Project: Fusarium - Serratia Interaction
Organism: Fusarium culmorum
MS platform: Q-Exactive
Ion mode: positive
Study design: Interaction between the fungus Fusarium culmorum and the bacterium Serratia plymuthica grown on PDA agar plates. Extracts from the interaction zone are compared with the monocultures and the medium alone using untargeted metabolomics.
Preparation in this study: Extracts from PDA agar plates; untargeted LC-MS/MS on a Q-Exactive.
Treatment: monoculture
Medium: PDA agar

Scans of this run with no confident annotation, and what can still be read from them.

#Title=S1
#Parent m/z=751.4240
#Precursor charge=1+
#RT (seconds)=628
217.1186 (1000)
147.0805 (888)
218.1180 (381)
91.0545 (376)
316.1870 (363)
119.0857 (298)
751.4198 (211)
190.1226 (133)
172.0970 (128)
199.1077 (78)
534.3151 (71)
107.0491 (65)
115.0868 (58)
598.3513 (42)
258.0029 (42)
Low-mass fragments fit 119.0857 C9H11+, 115.0868 C5H11N2O+, 91.0545 C7H7+. No confident formula. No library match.

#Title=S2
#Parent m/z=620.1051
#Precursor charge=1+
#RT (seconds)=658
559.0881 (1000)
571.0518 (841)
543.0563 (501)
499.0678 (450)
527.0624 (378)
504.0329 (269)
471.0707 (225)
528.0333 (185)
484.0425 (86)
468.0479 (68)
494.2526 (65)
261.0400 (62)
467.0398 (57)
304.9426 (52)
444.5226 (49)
Tentative formulas, best first: C30H22NO14+ (88% of fragment height). The first would be C30H18O14 as [M+NH4]+. Assuming C30H22NO14+: fragment formulas: 571.0518 C29H15O13+, 559.0881 C29H19O12+, 543.0563 C28H15O12+, 527.0624 C28H15O11+, 499.0678 C27H15O10+, 471.0707 C26H15O9+, 261.0400 C13H9O6+. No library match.

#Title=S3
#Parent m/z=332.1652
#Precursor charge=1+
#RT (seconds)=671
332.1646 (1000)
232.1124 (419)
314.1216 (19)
C22H22NO2+; most likely C22H21NO2 as [M+H]+. No structure assigned.
Assigned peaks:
- 232.1124 C17H14N+
- 332.1646 C22H22NO2+ (precursor)

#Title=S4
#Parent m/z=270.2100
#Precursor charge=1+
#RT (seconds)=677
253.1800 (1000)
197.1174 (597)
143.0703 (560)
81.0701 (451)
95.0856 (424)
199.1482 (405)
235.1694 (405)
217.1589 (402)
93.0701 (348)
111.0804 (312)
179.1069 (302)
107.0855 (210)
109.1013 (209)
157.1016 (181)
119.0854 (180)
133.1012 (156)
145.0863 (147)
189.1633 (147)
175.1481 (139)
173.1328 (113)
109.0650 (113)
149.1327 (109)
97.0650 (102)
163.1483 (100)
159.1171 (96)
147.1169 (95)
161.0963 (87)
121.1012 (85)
No confident formula. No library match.

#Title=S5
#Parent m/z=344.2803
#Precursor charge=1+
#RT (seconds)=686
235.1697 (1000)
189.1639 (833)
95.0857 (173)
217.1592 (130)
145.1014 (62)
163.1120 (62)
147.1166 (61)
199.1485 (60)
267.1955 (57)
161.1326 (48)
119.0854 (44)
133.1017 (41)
Best ion formula, uncertain: C19H38NO4+. Much of the strong signal is not assigned to this ion.

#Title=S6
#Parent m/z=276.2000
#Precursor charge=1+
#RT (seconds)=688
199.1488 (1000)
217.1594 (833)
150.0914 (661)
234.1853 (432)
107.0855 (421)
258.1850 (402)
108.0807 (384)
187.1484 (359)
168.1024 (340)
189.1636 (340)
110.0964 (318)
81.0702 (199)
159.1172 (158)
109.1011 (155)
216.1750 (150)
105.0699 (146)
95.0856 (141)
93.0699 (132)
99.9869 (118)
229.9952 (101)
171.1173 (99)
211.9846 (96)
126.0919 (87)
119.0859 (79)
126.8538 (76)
No confident formula. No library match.

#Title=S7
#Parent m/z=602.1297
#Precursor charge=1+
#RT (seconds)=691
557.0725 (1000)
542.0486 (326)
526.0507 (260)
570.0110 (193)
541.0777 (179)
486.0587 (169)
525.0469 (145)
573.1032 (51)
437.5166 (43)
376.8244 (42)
Precursor loses C2H7N to 557.0725. Tentative formulas, best first: C31H24NO12+ (77% of fragment height). Assuming C31H24NO12+: assigned ions: 573.1032 C30H21O12+, 557.0725 C29H17O12+, 541.0777 C29H17O11+. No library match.

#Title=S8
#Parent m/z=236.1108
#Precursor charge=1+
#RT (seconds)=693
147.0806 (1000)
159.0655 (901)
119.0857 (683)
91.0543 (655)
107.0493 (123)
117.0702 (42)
Low-mass fragments fit 119.0857 C9H11+, 107.0493 C7H7O+, 91.0543 C7H7+. No confident formula. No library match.
